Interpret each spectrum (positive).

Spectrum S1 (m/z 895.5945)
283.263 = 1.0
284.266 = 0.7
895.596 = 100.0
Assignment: [M+Na]+ of C44H88O16; a weak lead is CCCCCCCCCCCCCCCC(=O)OCCOCCOCCOCCOCCOCCOCCOCCOCCOCCOCCOCCOCCOCCO or something close to it. This scan alone may not settle the call. Eluted at 8.3 min.
Peak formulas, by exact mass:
  895.596 = C44H88NaO16+ precursor
  283.263 = C18H35O2+
Possible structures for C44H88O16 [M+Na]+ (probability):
  0.62 CCCCCCCCCCCCCCCC(=O)OCCOCCOCCOCCOCCOCCOCCOCCOCCOCCOCCOCCOCCOCCO
  0.38 something else

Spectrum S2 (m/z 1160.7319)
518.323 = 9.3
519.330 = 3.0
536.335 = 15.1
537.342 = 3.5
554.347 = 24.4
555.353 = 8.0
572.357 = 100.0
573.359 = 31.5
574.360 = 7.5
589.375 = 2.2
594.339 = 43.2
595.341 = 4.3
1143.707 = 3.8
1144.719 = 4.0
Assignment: The ion is C66H102N3O14+. Another ion of the same compound would help confirm this. Some main peaks are unassigned, so the spectrum may be mixed. Eluted at 5.0 min.

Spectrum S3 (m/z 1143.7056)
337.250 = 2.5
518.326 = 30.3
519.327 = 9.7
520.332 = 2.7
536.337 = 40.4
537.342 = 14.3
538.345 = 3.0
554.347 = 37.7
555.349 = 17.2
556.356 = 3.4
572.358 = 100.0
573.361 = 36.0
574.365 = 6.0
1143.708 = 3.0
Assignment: The ion is C66H99N2O14+. Some main peaks are unassigned, so the spectrum may be mixed. Eluted at 5.0 min.

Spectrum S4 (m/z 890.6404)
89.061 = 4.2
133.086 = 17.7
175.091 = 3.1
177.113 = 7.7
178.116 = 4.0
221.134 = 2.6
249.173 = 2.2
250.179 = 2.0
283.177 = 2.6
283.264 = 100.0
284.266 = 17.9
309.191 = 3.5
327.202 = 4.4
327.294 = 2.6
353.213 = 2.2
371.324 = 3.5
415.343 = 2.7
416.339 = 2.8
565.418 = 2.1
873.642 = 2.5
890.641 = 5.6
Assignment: [M+NH4]+ of C44H88O16; probably CCCCCCCCCCCCCCCC(=O)OCCOCCOCCOCCOCCOCCOCCOCCOCCOCCOCCOCCOCCOCCO or a near isomer. Eluted at 8.3 min.
Peak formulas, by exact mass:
  890.641 = C44H92NO16+ precursor
  327.202 = C14H31O8+
  283.264 = C18H35O2+
  177.113 = C8H17O4+
  133.086 = C6H13O3+
  89.061 = C4H9O2+
Possible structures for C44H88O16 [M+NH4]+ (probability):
  0.71 CCCCCCCCCCCCCCCC(=O)OCCOCCOCCOCCOCCOCCOCCOCCOCCOCCOCCOCCOCCOCCO
  0.29 something else

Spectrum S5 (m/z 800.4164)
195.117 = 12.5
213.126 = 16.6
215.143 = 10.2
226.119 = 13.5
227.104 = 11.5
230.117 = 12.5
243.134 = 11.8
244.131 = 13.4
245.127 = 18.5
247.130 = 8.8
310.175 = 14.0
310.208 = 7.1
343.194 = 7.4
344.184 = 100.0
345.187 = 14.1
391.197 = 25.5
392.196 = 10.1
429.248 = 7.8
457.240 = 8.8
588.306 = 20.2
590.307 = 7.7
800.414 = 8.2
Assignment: Ion C39H58N7O11+, likely [M+H]+ of C39H57N7O11; structure open. Likely class: Carboxylic acids and derivatives. Eluted at 3.9 min.
Peak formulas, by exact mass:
  800.414 = C39H58N7O11+ precursor
  310.208 = C11H28N5O5+
  245.127 = C14H17N2O2+
  226.119 = C10H16N3O3+
  215.143 = C15H19O+
  195.117 = C15H15+

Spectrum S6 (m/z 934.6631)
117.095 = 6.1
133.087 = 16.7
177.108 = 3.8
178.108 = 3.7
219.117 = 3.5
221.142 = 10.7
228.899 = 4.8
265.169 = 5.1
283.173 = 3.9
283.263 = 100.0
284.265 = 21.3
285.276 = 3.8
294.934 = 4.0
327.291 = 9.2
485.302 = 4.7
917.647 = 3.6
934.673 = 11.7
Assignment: [M+NH4]+ of C46H92O17; probably CCCCCCCCCCCCCCCC(=O)OCCOCCOCCOCCOCCOCCOCCOCCOCCOCCOCCOCCOCCOCCOCCO or a near isomer. Eluted at 8.3 min.
Peak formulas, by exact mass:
  934.673 = C46H96NO17+ precursor
  485.302 = C33H41O3+
  327.291 = C20H39O3+
  283.263 = C18H35O2+
  133.087 = C6H13O3+
Possible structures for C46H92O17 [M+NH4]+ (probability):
  0.71 CCCCCCCCCCCCCCCC(=O)OCCOCCOCCOCCOCCOCCOCCOCCOCCOCCOCCOCCOCCOCCOCCO
  0.29 something else

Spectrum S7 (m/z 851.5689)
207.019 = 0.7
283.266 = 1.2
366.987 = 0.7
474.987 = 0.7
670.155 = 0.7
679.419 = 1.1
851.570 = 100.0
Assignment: [M+Na]+ of C42H84O15; a weak lead is CCCCCCCCCCCCCCCC(=O)OCCOCCOCCOCCOCCOCCOCCOCCOCCOCCOCCOCCOCCO or something close to it. Another ion of the same compound would help confirm this. Eluted at 8.3 min.
Peak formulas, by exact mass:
  851.570 = C42H84NaO15+ precursor
  679.419 = C32H64NaO13+ (C10H20O2 lost)
  283.266 = C18H35O2+

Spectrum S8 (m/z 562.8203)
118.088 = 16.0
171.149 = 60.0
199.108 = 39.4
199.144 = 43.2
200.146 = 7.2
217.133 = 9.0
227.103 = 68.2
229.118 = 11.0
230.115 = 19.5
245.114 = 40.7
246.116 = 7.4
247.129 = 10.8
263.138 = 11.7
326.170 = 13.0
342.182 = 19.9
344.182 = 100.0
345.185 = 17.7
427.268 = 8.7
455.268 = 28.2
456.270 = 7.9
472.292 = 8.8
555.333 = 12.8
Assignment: By mass alone: 118.088 C5H12NO2+. Eluted at 4.0 min.

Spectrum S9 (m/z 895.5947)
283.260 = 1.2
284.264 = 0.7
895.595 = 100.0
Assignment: [M+Na]+ of C44H88O16; a weak lead is CCCCCCCCCCCCCCCC(=O)OCCOCCOCCOCCOCCOCCOCCOCCOCCOCCOCCOCCOCCOCCO or something close to it. This scan alone may not settle the call. Eluted at 8.3 min.
Peak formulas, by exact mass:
  895.595 = C44H88NaO16+ precursor
  283.260 = C18H35O2+
Possible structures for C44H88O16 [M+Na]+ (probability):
  0.62 CCCCCCCCCCCCCCCC(=O)OCCOCCOCCOCCOCCOCCOCCOCCOCCOCCOCCOCCOCCOCCO
  0.38 something else

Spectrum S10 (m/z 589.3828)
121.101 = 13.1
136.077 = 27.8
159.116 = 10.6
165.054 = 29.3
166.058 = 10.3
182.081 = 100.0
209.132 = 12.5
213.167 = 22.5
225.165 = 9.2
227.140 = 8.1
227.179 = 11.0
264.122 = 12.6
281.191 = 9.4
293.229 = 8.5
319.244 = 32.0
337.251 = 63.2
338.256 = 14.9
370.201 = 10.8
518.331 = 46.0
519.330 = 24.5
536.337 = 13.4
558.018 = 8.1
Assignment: [M+NH4]+ of C33H49NO7; probably Tyr-CA, CC(CCC(=O)NC(Cc1ccc(O)cc1)C(=O)O)C1CCC2C3C(O)CC4CC(O)CCC4(C)C3CC(O)C12C or a near isomer. Likely class: Steroids and steroid derivatives. Eluted at 5.0 min.
Peak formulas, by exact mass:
  536.337 = C33H46NO5+ (2 H2O + NH3 lost)
  519.330 = C30H47O7+ (C3H6N2 lost)
  518.331 = C33H44NO4+ (H9NO3 lost)
  370.201 = C22H28NO4+
  319.244 = C24H31+
  293.229 = C22H29+
  281.191 = C20H25O+
  264.122 = C14H18NO4+
  227.179 = C17H23+
  225.165 = C17H21+
  209.132 = C16H17+
  182.081 = C9H12NO3+
  165.054 = C9H9O3+
  159.116 = C12H15+
  136.077 = C8H10NO+
  121.101 = C9H13+
Possible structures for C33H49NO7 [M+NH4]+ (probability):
  0.23 Tyr-CA, CC(CCC(=O)NC(Cc1ccc(O)cc1)C(=O)O)C1CCC2C3C(O)CC4CC(O)CCC4(C)C3CC(O)C12C
  0.77 something else

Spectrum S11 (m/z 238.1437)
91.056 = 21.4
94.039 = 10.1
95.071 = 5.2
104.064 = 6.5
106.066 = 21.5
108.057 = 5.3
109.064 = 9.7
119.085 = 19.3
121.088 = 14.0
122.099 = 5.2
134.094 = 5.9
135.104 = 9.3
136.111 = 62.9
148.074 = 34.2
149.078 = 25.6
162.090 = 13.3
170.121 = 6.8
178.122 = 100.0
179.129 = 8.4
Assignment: Ion C13H20NO3+, likely [M+H]+ of C13H19NO3; structure open. This scan alone may not settle the call. Eluted at 5.0 min.
Peak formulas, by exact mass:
  178.122 = C11H16NO+ (C2H4O2 lost)
  162.090 = C10H12NO+ (C3H8O2 lost)
  148.074 = C9H10NO+ (C4H10O2 lost)
  136.111 = C9H14N+ (C4H6O3 lost)
  121.088 = C5H13O3+ (C8H7N lost)
  119.085 = C9H11+ (C4H9NO3 lost)
  109.064 = C7H9O+ (C6H11NO2 lost)
  106.066 = C7H8N+ (C6H12O3 lost)
  91.056 = C7H7+ (C6H13NO3 lost)

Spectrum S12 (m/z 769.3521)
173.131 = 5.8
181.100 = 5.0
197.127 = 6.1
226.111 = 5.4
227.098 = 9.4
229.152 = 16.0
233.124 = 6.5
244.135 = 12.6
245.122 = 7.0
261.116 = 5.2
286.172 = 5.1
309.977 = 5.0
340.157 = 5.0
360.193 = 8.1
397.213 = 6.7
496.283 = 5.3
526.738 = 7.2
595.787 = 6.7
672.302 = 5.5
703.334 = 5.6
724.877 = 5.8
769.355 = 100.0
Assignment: Ion C39H50N6NaO9+, likely [M+Na]+ of C39H50N6O9; structure open. Likely class: Polypeptides. Another ion of the same compound would help confirm this. Eluted at 4.2 min.
Peak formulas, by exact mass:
  769.355 = C39H50N6NaO9+ precursor
  226.111 = C12H12N5+

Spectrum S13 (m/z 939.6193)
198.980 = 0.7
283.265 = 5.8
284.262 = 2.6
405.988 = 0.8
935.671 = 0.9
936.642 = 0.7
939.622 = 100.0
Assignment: [M+Na]+ of C46H92O17; a weak lead is CCCCCCCCCCCCCCCC(=O)OCCOCCOCCOCCOCCOCCOCCOCCOCCOCCOCCOCCOCCOCCOCCO or something close to it. Likely class: Fatty Acyls. Another ion of the same compound would help confirm this. Eluted at 8.3 min.
Peak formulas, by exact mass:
  939.622 = C46H92NaO17+ precursor
  283.265 = C18H35O2+

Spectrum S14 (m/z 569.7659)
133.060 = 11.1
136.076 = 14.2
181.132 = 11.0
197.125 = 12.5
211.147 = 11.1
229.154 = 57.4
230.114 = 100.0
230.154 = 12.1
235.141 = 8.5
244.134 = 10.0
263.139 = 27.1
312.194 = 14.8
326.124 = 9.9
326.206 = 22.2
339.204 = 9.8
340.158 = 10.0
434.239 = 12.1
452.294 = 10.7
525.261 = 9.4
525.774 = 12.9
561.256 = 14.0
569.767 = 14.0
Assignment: Mass differences fit CO2 to 525.774. Eluted at 3.8 min.

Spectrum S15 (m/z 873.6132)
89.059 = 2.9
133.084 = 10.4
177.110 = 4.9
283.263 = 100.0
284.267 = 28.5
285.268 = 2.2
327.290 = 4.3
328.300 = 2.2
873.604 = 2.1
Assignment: [M+H]+ of C44H88O16; a weak lead is CCCCCCCCCCCCCCCC(=O)OCCOCCOCCOCCOCCOCCOCCOCCOCCOCCOCCOCCOCCOCCO or something close to it. Eluted at 8.3 min.
Peak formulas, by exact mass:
  873.604 = C44H89O16+ precursor
  327.290 = C20H39O3+
  283.263 = C18H35O2+
  133.084 = C6H13O3+
Possible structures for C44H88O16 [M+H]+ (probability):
  0.60 CCCCCCCCCCCCCCCC(=O)OCCOCCOCCOCCOCCOCCOCCOCCOCCOCCOCCOCCOCCOCCO
  0.40 something else

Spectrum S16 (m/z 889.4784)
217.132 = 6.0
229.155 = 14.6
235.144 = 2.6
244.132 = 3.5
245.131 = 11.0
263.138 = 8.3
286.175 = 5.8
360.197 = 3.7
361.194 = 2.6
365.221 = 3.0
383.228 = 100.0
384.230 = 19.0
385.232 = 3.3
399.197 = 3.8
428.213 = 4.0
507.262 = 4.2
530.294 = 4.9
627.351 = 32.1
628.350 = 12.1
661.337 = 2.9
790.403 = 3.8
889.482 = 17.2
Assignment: [M+H]+ of C46H64N8O10; a weak lead is CCC(C)C(NC(=O)C1CCCN1C(=O)CNC(=O)C1CCCN1C(=O)C(Cc1ccccc1)NC(=O)C1CCCN1C(=O)C(Cc1ccc(O)cc1)NC(=O)C(N)C(C)C)C(=O)O or something close to it. Likely class: Carboxylic acids and derivatives. Eluted at 4.0 min.
Peak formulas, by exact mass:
  889.482 = C46H65N8O10+ precursor
  229.155 = C11H21N2O3+
  217.132 = C13H17N2O+
Possible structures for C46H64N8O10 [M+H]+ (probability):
  0.38 CCC(C)C(NC(=O)C1CCCN1C(=O)CNC(=O)C1CCCN1C(=O)C(Cc1ccccc1)NC(=O)C1CCCN1C(=O)C(Cc1ccc(O)cc1)NC(=O)C(N)C(C)C)C(=O)O
  0.62 something else

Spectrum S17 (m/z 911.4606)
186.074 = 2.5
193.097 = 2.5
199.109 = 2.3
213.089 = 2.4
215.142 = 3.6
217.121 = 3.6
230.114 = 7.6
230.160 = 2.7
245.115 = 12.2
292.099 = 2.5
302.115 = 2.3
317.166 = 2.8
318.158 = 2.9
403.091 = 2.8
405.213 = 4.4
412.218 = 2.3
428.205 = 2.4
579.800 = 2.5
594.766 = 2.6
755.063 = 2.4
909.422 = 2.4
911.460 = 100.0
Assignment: [M+Na]+ of C46H64N8O10; a weak lead is CCC(C)C(NC(=O)C1CCCN1C(=O)CNC(=O)C1CCCN1C(=O)C(Cc1ccccc1)NC(=O)C1CCCN1C(=O)C(Cc1ccc(O)cc1)NC(=O)C(N)C(C)C)C(=O)O or something close to it. Likely class: Carboxylic acids and derivatives. Another ion of the same compound would help confirm this. Eluted at 4.1 min.

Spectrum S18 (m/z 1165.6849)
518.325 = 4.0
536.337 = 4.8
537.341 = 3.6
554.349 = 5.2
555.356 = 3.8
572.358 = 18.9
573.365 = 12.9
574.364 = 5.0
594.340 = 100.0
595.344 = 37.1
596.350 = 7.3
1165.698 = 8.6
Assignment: The ion is C66H98N2NaO14+. Some main peaks are unassigned, so the spectrum may be mixed. Eluted at 5.0 min.

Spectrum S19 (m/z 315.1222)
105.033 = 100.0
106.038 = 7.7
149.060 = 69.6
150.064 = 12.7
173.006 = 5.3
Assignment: [M+H]+ of C18H18O5, probably Diethylene glycol dibenzoate, O=C(OCCOCCOC(=O)c1ccccc1)c1ccccc1. Eluted at 6.2 min.
Peak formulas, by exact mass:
  149.060 = C9H9O2+ (*CCOC(=O)c1ccccc1)
  105.033 = C7H5O+ benzoyl
Possible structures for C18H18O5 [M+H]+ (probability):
  0.82 Diethylene glycol dibenzoate, O=C(OCCOCCOC(=O)c1ccccc1)c1ccccc1
  0.18 something else

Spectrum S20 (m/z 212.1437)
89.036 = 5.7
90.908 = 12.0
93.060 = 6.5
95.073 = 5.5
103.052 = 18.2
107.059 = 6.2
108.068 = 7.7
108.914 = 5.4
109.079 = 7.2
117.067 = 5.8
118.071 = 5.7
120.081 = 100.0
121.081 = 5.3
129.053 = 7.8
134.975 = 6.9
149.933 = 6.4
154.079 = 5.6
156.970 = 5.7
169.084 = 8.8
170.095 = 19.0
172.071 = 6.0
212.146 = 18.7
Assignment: Ion C15H18N+, likely [M+H]+ of C15H17N; structure open. Eluted at 7.3 min.
Peak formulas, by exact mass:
  212.146 = C15H18N+ precursor
  170.095 = C12H12N+ (C3H6 lost)
  120.081 = C8H10N+ (C7H8 lost)
Possible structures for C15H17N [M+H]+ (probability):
  0.24 N-phenyl-4-propan-2-ylaniline, CC(C)c1ccc(Nc2ccccc2)cc1
  0.76 something else

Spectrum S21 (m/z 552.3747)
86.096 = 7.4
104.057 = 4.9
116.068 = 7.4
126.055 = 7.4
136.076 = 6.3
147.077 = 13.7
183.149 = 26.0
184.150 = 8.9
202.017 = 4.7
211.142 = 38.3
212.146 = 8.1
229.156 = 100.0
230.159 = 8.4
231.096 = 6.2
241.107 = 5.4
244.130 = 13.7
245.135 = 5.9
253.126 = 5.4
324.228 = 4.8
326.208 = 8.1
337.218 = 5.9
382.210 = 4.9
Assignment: Ion C28H50N5O6+, likely [M+H]+ of C28H49N5O6; structure open. Eluted at 4.0 min.
Peak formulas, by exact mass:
  382.210 = C17H28N5O5+ (C11H22O lost)
  326.208 = C16H28N3O4+
  324.228 = C17H30N3O3+
  244.130 = C10H18N3O4+
  231.096 = C9H15N2O5+
  183.149 = C10H19N2O+
  147.077 = C5H11N2O3+
  136.076 = C8H10NO+
  126.055 = C6H8NO2+
  86.096 = C5H12N+
Possible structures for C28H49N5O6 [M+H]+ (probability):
  0.16 CCC(C)C(N)C(=O)N1CCCC1C(=O)NC(C(=O)N1CCCC1C(=O)NC(C(=O)O)C(C)CC)C(C)CC (in silico)
  0.05 CC(C)CC(N)C(=O)N1CCCC1C(=O)NC(CC(C)C)C(=O)N1CCCC1C(=O)NC(CC(C)C)C(=O)O
  0.79 something else

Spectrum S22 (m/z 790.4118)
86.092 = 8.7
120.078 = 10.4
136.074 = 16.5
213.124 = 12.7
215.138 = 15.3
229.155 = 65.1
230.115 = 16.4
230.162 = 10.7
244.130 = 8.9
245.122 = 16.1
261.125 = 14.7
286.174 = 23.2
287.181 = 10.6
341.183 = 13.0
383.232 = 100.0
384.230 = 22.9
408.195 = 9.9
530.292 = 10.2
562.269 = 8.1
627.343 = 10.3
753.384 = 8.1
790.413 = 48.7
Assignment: [M+H]+ of C41H55N7O9; a weak lead is CCC(C)C(NC(=O)C1CCCN1C(=O)CNC(=O)C1CCCN1C(=O)C(Cc1ccccc1)NC(=O)C1CCCN1C(=O)C(N)Cc1ccc(O)cc1)C(=O)O or something close to it. Eluted at 3.9 min.
Peak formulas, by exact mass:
  790.413 = C41H56N7O9+ precursor
  230.162 = C9H20N5O2+
  229.155 = C11H21N2O3+
  215.138 = C10H19N2O3+
  213.124 = C10H17N2O3+
Possible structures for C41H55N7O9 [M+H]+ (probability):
  0.40 CCC(C)C(NC(=O)C1CCCN1C(=O)CNC(=O)C1CCCN1C(=O)C(Cc1ccccc1)NC(=O)C1CCCN1C(=O)C(N)Cc1ccc(O)cc1)C(=O)O
  0.04 CC(C)CC(NC(=O)C1CCCN1C(=O)CNC(=O)C1CCCN1C(=O)C(Cc1ccccc1)NC(=O)C1CCCN1C(=O)C(N)Cc1ccc(O)cc1)C(=O)O (in silico)
  0.56 something else

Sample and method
MS platform: maXis
Time: 0 h
Treatment: Tyrosocholic acid
Setting: bioreactor
Title: Bile Acid Bioreactor Samples
